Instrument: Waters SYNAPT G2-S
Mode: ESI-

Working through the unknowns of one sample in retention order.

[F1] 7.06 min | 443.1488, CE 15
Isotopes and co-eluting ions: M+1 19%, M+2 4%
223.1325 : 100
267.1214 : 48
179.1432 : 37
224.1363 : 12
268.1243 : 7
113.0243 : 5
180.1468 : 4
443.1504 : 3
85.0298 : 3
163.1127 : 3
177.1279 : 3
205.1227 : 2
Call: Formula candidates: C19H27N2O8S- (96% of fragment height). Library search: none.

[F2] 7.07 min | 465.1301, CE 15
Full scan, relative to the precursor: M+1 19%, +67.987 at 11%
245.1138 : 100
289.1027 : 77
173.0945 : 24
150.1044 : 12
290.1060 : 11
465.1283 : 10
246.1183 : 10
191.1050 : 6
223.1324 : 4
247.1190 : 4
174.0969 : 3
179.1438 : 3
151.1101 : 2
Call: Formula candidates: C24H21N2O8- (94% of fragment height). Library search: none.

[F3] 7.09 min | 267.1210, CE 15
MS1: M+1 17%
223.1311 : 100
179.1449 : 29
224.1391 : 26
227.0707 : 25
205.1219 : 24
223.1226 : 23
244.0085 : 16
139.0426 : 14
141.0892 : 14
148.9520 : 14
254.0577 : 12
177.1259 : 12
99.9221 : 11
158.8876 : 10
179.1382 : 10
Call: Tentative composition C14H19O5-. This scan alone may not settle the call.

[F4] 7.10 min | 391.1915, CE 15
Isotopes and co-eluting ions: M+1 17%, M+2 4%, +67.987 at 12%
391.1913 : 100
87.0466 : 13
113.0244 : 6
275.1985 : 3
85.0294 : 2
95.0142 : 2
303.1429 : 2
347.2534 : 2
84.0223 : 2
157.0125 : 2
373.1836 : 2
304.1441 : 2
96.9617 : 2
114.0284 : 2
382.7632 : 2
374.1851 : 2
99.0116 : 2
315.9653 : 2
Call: Precursor loses H2O to 373.1836. No confident formula. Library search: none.

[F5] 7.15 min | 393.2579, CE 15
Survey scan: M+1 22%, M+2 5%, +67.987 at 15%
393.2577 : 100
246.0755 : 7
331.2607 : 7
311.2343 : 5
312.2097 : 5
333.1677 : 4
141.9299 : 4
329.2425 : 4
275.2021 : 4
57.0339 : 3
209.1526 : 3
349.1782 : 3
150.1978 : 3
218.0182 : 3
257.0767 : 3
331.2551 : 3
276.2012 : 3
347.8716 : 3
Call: Precursor loses CH2O2 + H2O to 329.2425. No confident formula. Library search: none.

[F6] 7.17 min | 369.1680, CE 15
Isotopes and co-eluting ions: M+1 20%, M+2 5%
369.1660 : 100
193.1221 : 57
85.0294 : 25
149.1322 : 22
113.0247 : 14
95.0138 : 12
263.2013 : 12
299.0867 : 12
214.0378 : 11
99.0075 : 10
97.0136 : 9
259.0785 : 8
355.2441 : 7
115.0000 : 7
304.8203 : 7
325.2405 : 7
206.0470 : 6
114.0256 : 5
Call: Tentative composition C22H25O5-. Possibly formed in the source.
Peaks:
- 85.0294: C4H5O2-
- 95.0138: C5H3O2-
- 97.0136: CH5O5-
- 99.0075: C4H3O3-
- 113.0247: C5H5O3-
- 193.1221: C12H17O2- loss of C10H8O3

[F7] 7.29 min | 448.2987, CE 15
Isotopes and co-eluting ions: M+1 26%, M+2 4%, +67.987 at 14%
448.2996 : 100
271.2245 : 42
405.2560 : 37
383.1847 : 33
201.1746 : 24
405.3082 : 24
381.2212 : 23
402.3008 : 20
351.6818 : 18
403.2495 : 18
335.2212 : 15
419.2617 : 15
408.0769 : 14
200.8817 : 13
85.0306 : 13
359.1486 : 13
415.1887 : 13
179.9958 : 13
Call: No confident formula. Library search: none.

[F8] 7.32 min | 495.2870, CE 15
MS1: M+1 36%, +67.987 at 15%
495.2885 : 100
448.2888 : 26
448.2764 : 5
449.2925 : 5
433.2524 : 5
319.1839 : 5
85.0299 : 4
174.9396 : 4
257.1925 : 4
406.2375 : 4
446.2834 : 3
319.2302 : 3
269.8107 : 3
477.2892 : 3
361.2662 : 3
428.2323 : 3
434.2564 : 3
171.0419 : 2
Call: Formula candidates: C29H39N2O5- (74% of fragment height). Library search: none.
